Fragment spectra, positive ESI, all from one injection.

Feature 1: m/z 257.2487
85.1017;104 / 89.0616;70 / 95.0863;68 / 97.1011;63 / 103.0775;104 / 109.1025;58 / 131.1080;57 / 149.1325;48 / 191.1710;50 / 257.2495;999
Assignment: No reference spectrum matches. No confident formula. Retention time: 10.8 min.

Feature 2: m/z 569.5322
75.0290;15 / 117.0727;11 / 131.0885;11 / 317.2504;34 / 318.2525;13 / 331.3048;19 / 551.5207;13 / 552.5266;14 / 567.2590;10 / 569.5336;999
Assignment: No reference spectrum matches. No confident formula. Mass differences fit H2O to 551.5207. Retention time: 10.8 min.

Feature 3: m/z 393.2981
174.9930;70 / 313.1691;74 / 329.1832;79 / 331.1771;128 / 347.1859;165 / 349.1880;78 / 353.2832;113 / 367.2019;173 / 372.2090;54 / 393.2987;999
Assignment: Tentative composition C22H42NaO4+. This ion alone may not settle the call. Retention time: 10.8 min.

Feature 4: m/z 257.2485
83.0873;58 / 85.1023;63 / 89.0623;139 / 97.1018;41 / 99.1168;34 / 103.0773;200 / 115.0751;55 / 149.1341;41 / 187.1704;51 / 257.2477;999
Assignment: Ion formula C16H33O2+; adduct and structure open. Retention time: 10.8 min.

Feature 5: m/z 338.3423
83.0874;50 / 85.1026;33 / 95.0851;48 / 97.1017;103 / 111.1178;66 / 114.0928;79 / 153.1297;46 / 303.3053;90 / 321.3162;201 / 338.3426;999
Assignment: Likely the lipid FA 22:1 amide (C22H43NO, [M+H]+). Retention time: 10.8 min.

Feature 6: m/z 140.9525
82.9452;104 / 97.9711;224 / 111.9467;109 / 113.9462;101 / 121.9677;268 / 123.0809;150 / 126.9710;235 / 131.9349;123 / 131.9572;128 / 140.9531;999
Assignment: Likely inorganic or metal-containing ion. Retention time: 10.9 min.

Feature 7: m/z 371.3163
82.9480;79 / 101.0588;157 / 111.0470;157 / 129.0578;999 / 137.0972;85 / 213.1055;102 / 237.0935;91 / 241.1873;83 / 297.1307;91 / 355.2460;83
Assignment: Tentative composition C22H43O4+. Some main peaks are unassigned, so the spectrum may be mixed. Retention time: 10.9 min.

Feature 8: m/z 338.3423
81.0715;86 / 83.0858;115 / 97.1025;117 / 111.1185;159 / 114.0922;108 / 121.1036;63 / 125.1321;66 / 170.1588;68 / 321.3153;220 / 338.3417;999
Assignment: Ion formula C22H44NO+; adduct and structure open. This scan alone may not settle the call. Retention time: 10.9 min.

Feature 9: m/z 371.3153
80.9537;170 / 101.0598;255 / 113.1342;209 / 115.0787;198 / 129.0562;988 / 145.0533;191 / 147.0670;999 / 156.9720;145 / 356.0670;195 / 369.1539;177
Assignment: Ion formula C22H43O4+; adduct and structure open. Some main peaks are unassigned, so the spectrum may be mixed. Retention time: 10.9 min.

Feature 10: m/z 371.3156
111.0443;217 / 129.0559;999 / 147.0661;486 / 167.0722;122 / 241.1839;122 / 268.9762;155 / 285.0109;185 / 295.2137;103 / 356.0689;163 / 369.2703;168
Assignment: Peaks explained: 147.0661 C6H11O4+, 111.0443 C6H7O2+. Ion formula C22H43O4+; adduct and structure open. Retention time: 10.9 min.

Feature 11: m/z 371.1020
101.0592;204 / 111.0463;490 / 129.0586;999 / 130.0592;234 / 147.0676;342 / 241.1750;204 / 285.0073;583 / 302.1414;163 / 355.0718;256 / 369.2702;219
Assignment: Likely siloxane background ion. This scan alone may not settle the call. Retention time: 10.9 min.

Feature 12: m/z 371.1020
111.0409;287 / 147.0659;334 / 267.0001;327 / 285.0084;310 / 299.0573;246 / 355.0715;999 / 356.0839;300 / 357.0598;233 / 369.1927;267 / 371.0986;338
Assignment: Likely siloxane background ion. This scan alone may not settle the call. Retention time: 11.0 min.

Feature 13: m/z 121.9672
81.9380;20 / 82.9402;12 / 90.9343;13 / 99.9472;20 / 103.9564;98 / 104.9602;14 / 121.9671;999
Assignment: Likely inorganic or metal-containing ion. Retention time: 11.0 min.

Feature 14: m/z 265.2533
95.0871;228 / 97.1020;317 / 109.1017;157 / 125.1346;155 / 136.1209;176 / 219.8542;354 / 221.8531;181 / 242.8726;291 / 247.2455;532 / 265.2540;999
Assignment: Tentative composition C18H33O+. Retention time: 11.0 min.

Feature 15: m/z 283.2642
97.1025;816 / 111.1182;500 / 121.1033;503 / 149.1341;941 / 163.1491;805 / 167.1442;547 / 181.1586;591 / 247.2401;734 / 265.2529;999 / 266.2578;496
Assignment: Ion formula C18H35O2+; adduct and structure open. This scan alone may not settle the call. Some main peaks are unassigned, so the spectrum may be mixed. Retention time: 11.0 min.

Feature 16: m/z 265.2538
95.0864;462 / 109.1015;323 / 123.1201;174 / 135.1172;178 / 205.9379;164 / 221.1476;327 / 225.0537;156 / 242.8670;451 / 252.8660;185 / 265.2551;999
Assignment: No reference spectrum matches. No confident formula. Retention time: 11.0 min.

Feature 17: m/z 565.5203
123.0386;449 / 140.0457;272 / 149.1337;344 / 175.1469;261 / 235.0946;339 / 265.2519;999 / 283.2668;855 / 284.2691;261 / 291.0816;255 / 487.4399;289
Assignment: Tentative composition C36H69O4+. Retention time: 11.0 min.

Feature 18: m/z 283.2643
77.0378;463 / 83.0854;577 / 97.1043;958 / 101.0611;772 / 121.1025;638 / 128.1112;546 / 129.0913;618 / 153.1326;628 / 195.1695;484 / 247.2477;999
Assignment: Main product ions: 129.0913 C7H13O2+, 83.0854 C6H11+, 77.0378 C6H5+. Tentative composition C18H35O2+. Some main peaks are unassigned, so the spectrum may be mixed. Retention time: 11.1 min.

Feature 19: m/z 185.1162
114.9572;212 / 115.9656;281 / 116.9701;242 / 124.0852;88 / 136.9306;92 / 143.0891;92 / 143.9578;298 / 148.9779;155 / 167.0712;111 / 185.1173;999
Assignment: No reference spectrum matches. No confident formula. Retention time: 11.1 min.

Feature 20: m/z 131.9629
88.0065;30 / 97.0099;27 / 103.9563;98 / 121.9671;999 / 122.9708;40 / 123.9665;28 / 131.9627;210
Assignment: Likely inorganic or metal-containing ion. Retention time: 11.1 min.

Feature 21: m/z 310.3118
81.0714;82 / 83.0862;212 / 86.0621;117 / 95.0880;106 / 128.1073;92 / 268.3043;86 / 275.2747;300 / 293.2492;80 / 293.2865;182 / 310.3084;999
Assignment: A weak lead: FA 20:1 amide, C20H39NO, [M+H]+. Retention time: 11.1 min.

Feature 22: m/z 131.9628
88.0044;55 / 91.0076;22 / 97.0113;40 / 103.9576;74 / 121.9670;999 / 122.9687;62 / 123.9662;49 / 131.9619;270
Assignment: Likely inorganic or metal-containing ion. Retention time: 11.1 min.

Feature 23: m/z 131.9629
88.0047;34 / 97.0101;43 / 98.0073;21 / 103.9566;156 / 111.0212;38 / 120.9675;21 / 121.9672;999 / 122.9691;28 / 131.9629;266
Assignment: Likely inorganic or metal-containing ion. Retention time: 11.1 min.

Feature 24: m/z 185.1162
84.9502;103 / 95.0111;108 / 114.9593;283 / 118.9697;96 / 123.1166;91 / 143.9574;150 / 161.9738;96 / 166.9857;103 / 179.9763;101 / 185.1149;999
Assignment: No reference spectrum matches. No confident formula. Retention time: 11.2 min.

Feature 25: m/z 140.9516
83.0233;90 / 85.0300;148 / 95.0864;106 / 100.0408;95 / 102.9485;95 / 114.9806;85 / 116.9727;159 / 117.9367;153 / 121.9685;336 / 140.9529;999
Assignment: Likely inorganic or metal-containing ion. Retention time: 11.2 min.

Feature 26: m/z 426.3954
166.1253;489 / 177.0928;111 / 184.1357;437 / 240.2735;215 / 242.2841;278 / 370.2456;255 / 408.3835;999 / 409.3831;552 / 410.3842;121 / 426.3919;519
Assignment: Peaks explained: 408.3835 C26H50NO2+, 242.2841 C16H36N+. Tentative composition C26H52NO3+. Retention time: 11.2 min.

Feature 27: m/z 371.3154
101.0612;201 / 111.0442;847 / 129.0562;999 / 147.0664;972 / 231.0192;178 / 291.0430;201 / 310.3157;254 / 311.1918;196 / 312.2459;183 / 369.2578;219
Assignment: Tentative composition C22H43O4+. Some main peaks are unassigned, so the spectrum may be mixed. Retention time: 11.3 min.

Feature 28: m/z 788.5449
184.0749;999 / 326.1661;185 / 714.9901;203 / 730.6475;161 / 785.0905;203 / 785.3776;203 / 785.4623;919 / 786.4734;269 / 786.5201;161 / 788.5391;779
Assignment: Tentative composition C42H79NO10P+. Some main peaks are unassigned, so the spectrum may be mixed. Retention time: 11.3 min.

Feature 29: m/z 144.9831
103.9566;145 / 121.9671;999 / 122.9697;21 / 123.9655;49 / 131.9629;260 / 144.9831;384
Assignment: Tentative composition C5H2N2NaS+. This scan alone may not settle the call. Some main peaks are unassigned, so the spectrum may be mixed. Retention time: 11.4 min.

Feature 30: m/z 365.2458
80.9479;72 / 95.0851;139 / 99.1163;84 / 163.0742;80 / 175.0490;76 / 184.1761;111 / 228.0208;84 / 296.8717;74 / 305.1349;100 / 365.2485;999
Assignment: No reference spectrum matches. No confident formula. Retention time: 11.4 min.

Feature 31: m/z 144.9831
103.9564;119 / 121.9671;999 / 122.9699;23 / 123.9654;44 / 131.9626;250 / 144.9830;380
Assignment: Tentative composition C5H2N2NaS+. This scan alone may not settle the call. Some main peaks are unassigned, so the spectrum may be mixed. Retention time: 11.4 min.

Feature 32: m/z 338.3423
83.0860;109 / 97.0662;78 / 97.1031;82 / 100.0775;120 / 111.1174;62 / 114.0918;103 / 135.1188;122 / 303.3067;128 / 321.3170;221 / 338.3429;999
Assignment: Ion formula C22H44NO+; adduct and structure open. Retention time: 11.4 min.

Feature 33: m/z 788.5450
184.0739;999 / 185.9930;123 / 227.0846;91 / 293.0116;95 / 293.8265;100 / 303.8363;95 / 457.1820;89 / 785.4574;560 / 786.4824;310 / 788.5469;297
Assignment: Main product ions: 227.0846 C18H11+, 184.0739 C5H15NO4P+. Tentative composition C42H79NO10P+. Class: Glycerophospholipids. Retention time: 11.4 min.

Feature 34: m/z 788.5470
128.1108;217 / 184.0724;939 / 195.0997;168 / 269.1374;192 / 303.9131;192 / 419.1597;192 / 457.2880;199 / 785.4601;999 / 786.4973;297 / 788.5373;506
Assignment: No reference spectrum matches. No confident formula. Retention time: 11.4 min.

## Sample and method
Source: Mus musculus
Acquired on: maXis 4G
Preparation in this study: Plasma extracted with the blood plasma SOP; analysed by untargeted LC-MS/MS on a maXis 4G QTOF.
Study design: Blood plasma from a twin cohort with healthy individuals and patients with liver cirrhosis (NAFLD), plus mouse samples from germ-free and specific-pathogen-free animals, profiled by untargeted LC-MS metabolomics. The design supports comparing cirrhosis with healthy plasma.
Group: germ-free mouse
Data set: Nobel twin study blood plasma
Keywords: blood, serum, twins, NAFLD, Cirrhosis
